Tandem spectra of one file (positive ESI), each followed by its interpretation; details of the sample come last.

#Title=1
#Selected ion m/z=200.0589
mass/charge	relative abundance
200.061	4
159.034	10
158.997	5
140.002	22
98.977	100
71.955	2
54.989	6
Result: Likely calcium adduct ion: CaC7H14NO3+. Estimated probability 0.58. It comes off at 18.0 min.

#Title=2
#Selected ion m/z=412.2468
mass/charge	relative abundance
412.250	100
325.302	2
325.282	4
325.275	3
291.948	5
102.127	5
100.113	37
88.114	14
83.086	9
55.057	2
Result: By mass alone: 102.127 C6H16N+, 100.113 C6H14N+, 83.086 C6H11+. It comes off at 18.1 min.

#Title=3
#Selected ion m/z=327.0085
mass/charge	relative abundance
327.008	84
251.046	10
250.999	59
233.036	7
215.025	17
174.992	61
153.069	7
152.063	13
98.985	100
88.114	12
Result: Likely formula C9H18Cl3O4P ([M+H]+, ion C9H19Cl3O4P+). It comes off at 18.1 min.

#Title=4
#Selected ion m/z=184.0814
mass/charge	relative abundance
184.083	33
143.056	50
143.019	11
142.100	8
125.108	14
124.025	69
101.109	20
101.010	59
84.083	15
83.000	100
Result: No confident match or formula. It comes off at 18.1 min.

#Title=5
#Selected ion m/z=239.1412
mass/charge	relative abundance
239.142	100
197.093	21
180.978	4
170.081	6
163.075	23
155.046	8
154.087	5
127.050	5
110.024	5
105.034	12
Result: By mass alone: 154.087 C8H12NO2+, 110.024 C5H4NO2+. It comes off at 18.1 min.

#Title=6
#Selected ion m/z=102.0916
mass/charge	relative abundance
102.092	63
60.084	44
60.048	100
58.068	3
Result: Best ion formula, uncertain: C5H12NO+. It comes off at 18.2 min.

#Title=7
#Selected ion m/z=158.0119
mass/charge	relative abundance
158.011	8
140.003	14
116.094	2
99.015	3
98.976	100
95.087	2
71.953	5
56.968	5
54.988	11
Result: Likely inorganic or metal-containing ion. Estimated probability 0.80. It comes off at 18.2 min.

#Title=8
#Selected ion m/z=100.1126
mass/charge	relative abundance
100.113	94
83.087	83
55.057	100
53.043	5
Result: Ion formula C6H14N+; adduct and structure open. It comes off at 18.3 min.

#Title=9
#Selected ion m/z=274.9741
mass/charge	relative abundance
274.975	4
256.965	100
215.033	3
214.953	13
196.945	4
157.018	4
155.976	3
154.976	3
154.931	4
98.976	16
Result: Likely inorganic or metal-containing ion. Estimated probability 0.80. It comes off at 18.3 min.

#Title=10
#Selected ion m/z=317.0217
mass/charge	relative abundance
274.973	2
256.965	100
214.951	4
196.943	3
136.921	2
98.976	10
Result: Likely inorganic or metal-containing ion. Estimated probability 0.80. It comes off at 18.4 min.

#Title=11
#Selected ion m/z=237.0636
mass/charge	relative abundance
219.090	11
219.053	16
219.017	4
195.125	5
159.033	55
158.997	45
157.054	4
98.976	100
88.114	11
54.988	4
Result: Likely metal adduct ion. Estimated probability 0.56. It comes off at 18.4 min.

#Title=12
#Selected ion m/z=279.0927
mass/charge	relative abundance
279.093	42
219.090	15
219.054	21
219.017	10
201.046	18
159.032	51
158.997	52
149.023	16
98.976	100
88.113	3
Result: Ion formula C18H16OP+; adduct and structure open. Some main peaks are unassigned, so the spectrum may be mixed. It comes off at 18.4 min.

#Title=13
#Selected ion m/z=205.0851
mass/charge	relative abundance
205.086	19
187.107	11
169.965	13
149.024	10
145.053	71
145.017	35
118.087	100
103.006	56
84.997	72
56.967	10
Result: Best ion formula, uncertain: C12H13O3+. The call may need more than this one scan. Some main peaks are unassigned, so the spectrum may be mixed. It comes off at 18.4 min.

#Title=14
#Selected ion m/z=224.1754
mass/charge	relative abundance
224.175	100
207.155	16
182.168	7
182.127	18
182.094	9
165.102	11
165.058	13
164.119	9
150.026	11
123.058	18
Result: Neutral losses: C3H9N to 165.102. It comes off at 18.5 min.

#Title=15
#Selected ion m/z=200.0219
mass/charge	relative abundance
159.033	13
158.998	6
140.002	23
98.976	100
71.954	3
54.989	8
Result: Likely calcium adduct ion: CaC6H10NO4+. Estimated probability 0.80. It comes off at 18.5 min.

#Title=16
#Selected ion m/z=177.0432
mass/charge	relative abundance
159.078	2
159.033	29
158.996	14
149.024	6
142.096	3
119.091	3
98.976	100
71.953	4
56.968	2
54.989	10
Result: Likely metal adduct ion. Estimated probability 0.84. It comes off at 18.6 min.

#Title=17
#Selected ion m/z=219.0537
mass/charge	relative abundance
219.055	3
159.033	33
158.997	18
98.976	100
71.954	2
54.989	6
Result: Likely metal adduct ion. Estimated probability 0.60. It comes off at 18.6 min.

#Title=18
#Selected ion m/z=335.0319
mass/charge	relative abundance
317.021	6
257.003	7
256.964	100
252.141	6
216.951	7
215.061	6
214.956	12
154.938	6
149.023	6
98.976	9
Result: Likely inorganic or metal-containing ion. Estimated probability 0.80. It comes off at 18.7 min.

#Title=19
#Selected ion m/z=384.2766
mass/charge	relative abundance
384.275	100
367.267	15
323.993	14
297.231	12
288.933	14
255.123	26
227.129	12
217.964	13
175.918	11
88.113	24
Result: Not annotated. It comes off at 19.0 min.

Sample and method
Run type: pooled QC
Title: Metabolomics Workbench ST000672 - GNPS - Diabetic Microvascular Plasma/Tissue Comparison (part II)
